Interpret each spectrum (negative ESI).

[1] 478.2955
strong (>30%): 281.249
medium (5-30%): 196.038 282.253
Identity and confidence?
Ion formula C23H45NO7P-; adduct and structure open. Observed at 12.3 min. CE 30.

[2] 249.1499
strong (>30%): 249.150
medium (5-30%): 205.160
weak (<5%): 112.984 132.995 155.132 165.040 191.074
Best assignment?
Formula candidates: C15H21O3- (score 0.33, explains 35%); C12H25O3S- (score 0.23, explains 62%). Neutral losses: CO2 to 205.160. Observed at 12.3 min. CE 30.

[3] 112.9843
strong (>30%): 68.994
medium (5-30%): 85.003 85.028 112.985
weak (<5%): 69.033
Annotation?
[M-H]- of C2HF3O2, probably Trifluoroacetic acid, O=C(O)C(F)(F)F. Likely class: Carboxylic acids and derivatives. Observed at 12.3 min. CE 30.
Chance of each structure for C2HF3O2 [M-H]-: Trifluoroacetic acid, O=C(O)C(F)(F)F (0.81); something else (0.19)
Peak formulas, by exact mass: 68.994: CF3-; 112.985: precursor

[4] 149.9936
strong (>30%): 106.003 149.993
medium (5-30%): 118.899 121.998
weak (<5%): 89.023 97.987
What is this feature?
C5N3O3-; most likely C5HN3O3 as [M-H]-. No structure assigned. Observed at 12.3 min. CE 30.
Chance of each structure for C5HN3O3 [M-H]-: [1,3]oxazolo[5,4-d]pyrimidine-2,5-dione, O=C1N=CC2=NC(=O)OC2=N1 (0.06); [1,2]oxazolo[3,4-d]pyridazine-3,7-dione, O=C1N=NC=C2C(=O)ON=C12 (0.05); something else (0.89)
Peak formulas, by exact mass: 106.003: C4N3O-; 121.998: C4N3O2-; 149.993: precursor

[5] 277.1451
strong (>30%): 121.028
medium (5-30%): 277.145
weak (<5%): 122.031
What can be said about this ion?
Best ion formula, uncertain: C16H21O4-. Observed at 12.3 min. CE 30.
Peak formulas, by exact mass: 121.028: C7H5O2-

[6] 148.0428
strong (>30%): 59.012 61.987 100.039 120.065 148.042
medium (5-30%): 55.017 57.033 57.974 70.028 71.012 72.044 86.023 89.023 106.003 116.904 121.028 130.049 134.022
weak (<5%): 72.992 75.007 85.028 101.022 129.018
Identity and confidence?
Neutral losses: CH4S to 100.039. Small ions: 86.023 C3H4NO2-, 72.044 C3H6NO-, 71.012 C3H3O2-, 70.028 C3H4NO-, 59.012 C2H3O2-, 57.033 C3H5O-, 55.017 C3H3O-. Observed at 12.3 min. CE 30.

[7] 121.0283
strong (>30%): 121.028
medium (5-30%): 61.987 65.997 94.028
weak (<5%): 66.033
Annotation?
Best ion formula, uncertain: C7H5O2-. Observed at 12.3 min. CE 30.

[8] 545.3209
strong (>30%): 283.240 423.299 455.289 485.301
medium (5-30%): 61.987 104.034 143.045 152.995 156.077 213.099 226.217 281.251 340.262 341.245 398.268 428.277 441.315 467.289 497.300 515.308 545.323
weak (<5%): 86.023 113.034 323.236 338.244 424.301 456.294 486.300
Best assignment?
Formula candidates: C30H45N2O7- (score 0.20, explains 92%). Neutral losses: CH2O to 515.308, C2H4O2 to 485.301. Small ions: 104.034 C3H6NO3-. Observed at 12.3 min. CE 30.

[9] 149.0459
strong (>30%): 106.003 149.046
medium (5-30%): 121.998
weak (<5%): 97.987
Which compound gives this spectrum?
Formula candidates: C6H5N4O- (score 0.82, explains 64%). Observed at 12.3 min. CE 30.

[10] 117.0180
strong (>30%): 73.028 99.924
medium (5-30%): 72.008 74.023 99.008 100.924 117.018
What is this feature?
Tentatively Succinic acid, O=C(O)CCC(=O)O (C4H6O4, [M-H]-). The spectrum may be mixed. Observed at 12.3 min. CE 30.

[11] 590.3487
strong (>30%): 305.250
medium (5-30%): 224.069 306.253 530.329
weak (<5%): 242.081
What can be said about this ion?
Ion formula C29H53NO9P-; adduct and structure open. Observed at 12.4 min. CE 30.

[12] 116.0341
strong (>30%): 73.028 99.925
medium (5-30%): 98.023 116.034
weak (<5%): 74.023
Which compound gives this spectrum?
C4H6NO3-; most likely C4H7NO3 as [M-H]-. No structure assigned. The spectrum may be mixed. Observed at 12.4 min. CE 30.

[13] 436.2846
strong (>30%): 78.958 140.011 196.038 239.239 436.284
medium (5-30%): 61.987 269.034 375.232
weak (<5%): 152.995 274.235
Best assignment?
Formula candidates: C21H43NO6P- (score 0.33, explains 61%). Observed at 12.4 min. CE 30.

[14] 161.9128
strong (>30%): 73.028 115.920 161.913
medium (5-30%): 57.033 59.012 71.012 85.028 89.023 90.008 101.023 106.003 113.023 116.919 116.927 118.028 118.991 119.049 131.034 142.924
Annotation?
No confident match or formula. The spectrum may be mixed. Observed at 12.4 min. CE 30.

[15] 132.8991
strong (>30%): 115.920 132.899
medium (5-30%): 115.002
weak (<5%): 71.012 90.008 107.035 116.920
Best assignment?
No confident match or formula. Observed at 12.4 min. CE 30.

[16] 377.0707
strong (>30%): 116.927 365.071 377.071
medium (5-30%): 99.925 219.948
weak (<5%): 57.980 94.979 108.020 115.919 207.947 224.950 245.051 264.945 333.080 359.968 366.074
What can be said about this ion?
Reads as inorganic or metal-containing ion. The spectrum may be mixed. Observed at 12.4 min. CE 30.

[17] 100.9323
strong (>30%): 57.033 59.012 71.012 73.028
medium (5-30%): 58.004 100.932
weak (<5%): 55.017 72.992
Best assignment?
No annotation. The spectrum may be mixed. Observed at 12.4 min. CE 30.

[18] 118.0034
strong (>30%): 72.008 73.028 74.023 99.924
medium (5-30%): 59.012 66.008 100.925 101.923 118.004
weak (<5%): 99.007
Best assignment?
No annotation. The spectrum may be mixed. Observed at 12.4 min. CE 30.

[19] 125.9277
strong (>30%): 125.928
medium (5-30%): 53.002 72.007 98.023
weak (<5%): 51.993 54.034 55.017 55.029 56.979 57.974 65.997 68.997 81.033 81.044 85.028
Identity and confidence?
No confident match or formula. The spectrum may be mixed. Observed at 12.4 min. CE 30.

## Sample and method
Organism: Mus musculus
Mass spectrometer: Thermo Q Exactive Orbitrap
Preparation in this study: 20 mg kidney homogenized in cold methanol with 2-chlorophenylalanine, filtered; HSS T3 reversed-phase UPLC, Q Exactive Orbitrap, positive and negative modes.
Time: day 21 after surgery
Treatment: sham surgery
Method: negative mode
Strain: C57BL/6
Material: kidney
Project: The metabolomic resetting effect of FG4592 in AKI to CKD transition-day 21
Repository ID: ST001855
